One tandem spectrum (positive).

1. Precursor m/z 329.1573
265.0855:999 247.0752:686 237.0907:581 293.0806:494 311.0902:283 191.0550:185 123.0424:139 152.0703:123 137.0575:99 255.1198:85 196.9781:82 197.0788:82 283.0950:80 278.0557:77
Low-mass fragments fit 152.0703 C8H10NO2+. RT 3.0 min.

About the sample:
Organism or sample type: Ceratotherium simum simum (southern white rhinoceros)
Acquired on: Q Exactive
This injection: sex: female; method: C18 reverse phase, positive ESI, Q Exactive; setting: zoo; latitude and longitude as deposited: 32.88 N, 117.23 W; material: feces; health: healthy; extract: methanol-water (1:1)
Dataset: SD Zoo - Rhino fecal samples 2019
Keywords: Rhino, fecal
